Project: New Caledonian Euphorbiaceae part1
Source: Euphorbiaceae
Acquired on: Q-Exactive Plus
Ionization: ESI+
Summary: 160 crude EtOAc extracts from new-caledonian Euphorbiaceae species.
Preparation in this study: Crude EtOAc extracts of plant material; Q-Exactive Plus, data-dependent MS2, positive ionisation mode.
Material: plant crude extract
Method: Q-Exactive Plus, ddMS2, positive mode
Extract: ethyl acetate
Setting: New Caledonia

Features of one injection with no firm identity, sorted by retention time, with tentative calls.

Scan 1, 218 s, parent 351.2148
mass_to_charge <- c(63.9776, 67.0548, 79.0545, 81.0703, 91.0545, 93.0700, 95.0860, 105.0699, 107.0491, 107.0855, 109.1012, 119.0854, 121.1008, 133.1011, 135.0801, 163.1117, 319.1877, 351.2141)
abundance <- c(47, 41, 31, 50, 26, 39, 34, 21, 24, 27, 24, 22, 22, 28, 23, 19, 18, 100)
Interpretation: Small ions: 119.0854 C9H11+, 109.1012 C8H13+, 107.0855 C8H11+, 105.0699 C8H9+, 95.0860 C7H11+, 93.0700 C7H9+, 91.0545 C7H7+, 81.0703 C6H9+, 79.0545 C6H7+, 67.0548 C5H7+. Often a marker: 91.0545 (benzyl or tropylium); isomers are possible. No formula scored well. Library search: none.

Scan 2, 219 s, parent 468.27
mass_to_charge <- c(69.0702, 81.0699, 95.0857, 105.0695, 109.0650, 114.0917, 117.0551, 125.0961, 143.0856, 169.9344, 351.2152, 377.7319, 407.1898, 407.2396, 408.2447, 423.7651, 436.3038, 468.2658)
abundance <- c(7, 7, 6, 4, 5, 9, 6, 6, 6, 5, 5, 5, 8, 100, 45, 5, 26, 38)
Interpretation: Small ions: 143.0856 C11H11+, 117.0551 C5H9O3+, 114.0917 C6H12NO+, 95.0857 C7H11+, 81.0699 C6H9+, 69.0702 C5H9+. No formula scored well. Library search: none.

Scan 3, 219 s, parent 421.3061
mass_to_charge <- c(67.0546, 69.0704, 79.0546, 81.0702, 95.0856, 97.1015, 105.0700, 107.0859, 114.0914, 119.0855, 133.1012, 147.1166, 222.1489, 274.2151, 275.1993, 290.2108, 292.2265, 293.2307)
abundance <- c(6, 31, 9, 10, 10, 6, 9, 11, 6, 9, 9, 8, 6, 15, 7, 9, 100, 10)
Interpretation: Small ions: 147.1166 C11H15+, 119.0855 C9H11+, 107.0859 C8H11+, 105.0700 C8H9+, 97.1015 C7H13+, 95.0856 C7H11+, 81.0702 C6H9+, 79.0546 C6H7+, 69.0704 C5H9+, 67.0546 C5H7+. No formula scored well. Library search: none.

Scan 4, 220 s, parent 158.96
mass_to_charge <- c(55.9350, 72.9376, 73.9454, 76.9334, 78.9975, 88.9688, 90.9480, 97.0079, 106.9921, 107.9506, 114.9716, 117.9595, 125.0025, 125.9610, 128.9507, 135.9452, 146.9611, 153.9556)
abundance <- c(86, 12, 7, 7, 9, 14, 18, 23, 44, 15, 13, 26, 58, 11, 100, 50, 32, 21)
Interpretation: Likely inorganic or metal-containing ion. Confidence 0.80.

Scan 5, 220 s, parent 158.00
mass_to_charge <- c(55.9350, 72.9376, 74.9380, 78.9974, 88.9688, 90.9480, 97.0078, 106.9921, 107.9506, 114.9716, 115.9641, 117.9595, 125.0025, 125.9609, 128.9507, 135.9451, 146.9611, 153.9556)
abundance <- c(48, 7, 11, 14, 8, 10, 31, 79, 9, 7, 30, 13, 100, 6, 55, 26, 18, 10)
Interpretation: Likely inorganic or metal-containing ion. Confidence 0.80.

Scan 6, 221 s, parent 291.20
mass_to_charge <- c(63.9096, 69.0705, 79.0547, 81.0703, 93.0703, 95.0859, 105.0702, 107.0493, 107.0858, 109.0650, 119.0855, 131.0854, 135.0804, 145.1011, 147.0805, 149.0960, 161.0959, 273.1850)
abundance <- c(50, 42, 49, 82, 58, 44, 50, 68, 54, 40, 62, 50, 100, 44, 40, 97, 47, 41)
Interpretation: Small ions: 81.0703 C6H9+, 79.0547 C6H7+, 69.0705 C5H9+. No formula scored well. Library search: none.

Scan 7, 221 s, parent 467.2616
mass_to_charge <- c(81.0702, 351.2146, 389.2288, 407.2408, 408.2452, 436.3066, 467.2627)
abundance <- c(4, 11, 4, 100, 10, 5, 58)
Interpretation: No formula scored well. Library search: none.

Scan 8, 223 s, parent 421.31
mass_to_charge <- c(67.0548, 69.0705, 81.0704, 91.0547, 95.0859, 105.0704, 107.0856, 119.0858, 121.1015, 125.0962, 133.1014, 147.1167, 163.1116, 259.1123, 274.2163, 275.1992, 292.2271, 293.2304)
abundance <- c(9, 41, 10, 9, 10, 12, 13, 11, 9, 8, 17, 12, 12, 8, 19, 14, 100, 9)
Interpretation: Small ions: 147.1167 C11H15+, 125.0962 C8H13O+, 119.0858 C9H11+, 107.0856 C8H11+, 105.0704 C8H9+, 95.0859 C7H11+, 91.0547 C7H7+, 81.0704 C6H9+, 69.0705 C5H9+, 67.0548 C5H7+. No formula scored well. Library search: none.

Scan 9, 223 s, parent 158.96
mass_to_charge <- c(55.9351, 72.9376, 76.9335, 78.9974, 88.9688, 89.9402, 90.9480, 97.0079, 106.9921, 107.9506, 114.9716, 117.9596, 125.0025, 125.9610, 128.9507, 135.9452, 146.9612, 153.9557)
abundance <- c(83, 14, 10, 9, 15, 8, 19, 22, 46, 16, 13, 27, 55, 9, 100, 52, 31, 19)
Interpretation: Likely inorganic or metal-containing ion. Confidence 0.80.

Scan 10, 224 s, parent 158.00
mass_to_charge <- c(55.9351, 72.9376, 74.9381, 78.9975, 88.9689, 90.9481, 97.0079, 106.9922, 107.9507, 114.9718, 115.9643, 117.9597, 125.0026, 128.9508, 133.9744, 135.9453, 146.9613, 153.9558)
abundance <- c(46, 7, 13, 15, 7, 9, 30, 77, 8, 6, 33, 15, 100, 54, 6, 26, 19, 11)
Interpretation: Likely inorganic or metal-containing ion. Confidence 0.80.

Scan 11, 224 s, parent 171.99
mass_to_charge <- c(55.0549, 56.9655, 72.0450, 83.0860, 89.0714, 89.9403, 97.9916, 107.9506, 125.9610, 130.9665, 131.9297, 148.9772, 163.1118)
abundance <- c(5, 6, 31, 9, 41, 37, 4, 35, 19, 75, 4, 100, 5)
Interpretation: Likely inorganic or metal-containing ion. Confidence 0.80.

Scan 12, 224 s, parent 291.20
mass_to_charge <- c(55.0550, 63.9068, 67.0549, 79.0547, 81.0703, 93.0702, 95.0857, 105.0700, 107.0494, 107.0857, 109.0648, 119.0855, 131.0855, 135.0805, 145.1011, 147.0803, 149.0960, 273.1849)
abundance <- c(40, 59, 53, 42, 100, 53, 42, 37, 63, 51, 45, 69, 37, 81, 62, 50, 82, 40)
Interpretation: Small ions: 81.0703 C6H9+, 79.0547 C6H7+, 67.0549 C5H7+, 55.0550 C4H7+. No formula scored well. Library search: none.

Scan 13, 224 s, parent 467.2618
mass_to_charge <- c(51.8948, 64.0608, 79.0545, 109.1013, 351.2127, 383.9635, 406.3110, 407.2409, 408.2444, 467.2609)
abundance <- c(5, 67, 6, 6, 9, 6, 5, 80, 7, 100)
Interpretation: Small ions: 109.1013 C8H13+, 79.0545 C6H7+. No formula scored well. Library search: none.

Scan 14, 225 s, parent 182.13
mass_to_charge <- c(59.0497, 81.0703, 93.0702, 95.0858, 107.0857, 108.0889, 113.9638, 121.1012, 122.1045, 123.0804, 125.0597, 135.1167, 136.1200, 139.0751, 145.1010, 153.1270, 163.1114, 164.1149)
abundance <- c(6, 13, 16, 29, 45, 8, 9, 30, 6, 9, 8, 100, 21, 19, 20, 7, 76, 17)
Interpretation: Small ions: 107.0857 C8H11+, 95.0858 C7H11+, 93.0702 C7H9+, 81.0703 C6H9+, 59.0497 C3H7O+. No formula scored well. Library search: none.

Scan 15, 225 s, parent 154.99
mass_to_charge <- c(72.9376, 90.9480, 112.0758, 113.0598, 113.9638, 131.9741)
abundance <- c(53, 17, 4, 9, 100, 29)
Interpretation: Likely inorganic or metal-containing ion. Confidence 0.80.

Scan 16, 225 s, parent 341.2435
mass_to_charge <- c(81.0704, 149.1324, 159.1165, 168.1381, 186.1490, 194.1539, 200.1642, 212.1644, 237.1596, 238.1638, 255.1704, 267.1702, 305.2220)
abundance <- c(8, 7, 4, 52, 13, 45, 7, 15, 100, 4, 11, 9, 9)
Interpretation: Small ions: 149.1324 C11H17+, 81.0704 C6H9+. No formula scored well. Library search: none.

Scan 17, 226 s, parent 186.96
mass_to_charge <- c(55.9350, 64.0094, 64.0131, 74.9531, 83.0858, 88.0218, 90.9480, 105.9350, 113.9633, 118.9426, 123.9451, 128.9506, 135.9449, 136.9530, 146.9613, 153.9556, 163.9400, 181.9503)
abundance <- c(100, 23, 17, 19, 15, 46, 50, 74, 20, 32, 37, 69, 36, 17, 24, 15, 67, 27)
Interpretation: Likely inorganic or metal-containing ion. Confidence 0.80.

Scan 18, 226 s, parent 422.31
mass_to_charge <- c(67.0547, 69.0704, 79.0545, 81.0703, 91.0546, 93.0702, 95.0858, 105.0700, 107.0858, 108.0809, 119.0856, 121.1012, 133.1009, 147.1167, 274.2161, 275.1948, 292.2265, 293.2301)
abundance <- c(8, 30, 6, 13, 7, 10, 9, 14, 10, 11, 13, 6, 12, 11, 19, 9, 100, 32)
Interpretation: Small ions: 147.1167 C11H15+, 119.0856 C9H11+, 108.0809 C7H10N+, 107.0858 C8H11+, 105.0700 C8H9+, 95.0858 C7H11+, 93.0702 C7H9+, 91.0546 C7H7+, 81.0703 C6H9+, 79.0545 C6H7+, 69.0704 C5H9+, 67.0547 C5H7+. No formula scored well. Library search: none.

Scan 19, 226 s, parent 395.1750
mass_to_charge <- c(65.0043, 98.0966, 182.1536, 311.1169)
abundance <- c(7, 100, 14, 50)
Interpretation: Small ions: 98.0966 C6H12N+. No formula scored well. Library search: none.

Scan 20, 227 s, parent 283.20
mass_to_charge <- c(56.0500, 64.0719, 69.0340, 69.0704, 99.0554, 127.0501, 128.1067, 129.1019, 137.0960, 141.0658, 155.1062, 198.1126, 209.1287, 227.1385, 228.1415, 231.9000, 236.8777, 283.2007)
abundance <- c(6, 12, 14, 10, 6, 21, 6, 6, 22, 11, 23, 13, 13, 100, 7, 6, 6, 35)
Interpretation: Small ions: 141.0658 C6H9N2O2+, 127.0501 C5H7N2O2+, 99.0554 C4H7N2O+, 69.0704 C5H9+, 69.0340 C4H5O+, 56.0500 C3H6N+. No formula scored well. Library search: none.

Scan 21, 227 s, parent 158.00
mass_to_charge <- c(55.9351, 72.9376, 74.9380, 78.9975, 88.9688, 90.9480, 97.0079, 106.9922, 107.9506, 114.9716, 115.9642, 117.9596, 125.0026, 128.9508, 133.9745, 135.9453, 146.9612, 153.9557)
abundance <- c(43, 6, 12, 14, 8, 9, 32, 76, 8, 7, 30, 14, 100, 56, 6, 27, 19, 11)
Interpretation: Likely inorganic or metal-containing ion. Confidence 0.80.

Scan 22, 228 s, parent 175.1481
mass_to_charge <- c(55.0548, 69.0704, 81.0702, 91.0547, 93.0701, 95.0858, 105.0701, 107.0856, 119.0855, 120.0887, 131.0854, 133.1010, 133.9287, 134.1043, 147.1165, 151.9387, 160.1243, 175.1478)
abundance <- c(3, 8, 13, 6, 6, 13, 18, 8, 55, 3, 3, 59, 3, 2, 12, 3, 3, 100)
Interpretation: Small ions: 147.1165 C11H15+, 131.0854 C10H11+, 119.0855 C9H11+, 107.0856 C8H11+, 105.0701 C8H9+, 95.0858 C7H11+, 93.0701 C7H9+, 91.0547 C7H7+, 81.0702 C6H9+, 69.0704 C5H9+. No formula scored well. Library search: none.

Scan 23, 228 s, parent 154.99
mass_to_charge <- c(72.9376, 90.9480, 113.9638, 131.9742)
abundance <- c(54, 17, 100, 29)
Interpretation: Likely inorganic or metal-containing ion. Confidence 0.80.

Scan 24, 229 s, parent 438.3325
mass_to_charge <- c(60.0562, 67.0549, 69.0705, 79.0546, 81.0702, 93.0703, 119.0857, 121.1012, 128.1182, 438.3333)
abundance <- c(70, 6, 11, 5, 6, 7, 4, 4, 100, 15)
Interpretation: Small ions: 128.1182 C6H14N3+, 93.0703 C7H9+, 81.0702 C6H9+, 79.0546 C6H7+, 69.0705 C5H9+, 67.0549 C5H7+. No formula scored well. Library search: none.

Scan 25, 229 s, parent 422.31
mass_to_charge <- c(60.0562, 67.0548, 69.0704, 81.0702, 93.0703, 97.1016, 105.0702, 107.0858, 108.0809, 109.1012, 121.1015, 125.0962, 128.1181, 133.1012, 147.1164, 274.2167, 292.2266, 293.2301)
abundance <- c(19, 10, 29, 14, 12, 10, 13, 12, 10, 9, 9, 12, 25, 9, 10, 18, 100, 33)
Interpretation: Small ions: 147.1164 C11H15+, 128.1181 C6H14N3+, 109.1012 C8H13+, 108.0809 C7H10N+, 107.0858 C8H11+, 105.0702 C8H9+, 97.1016 C7H13+, 93.0703 C7H9+, 81.0702 C6H9+, 69.0704 C5H9+, 67.0548 C5H7+. No formula scored well. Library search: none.
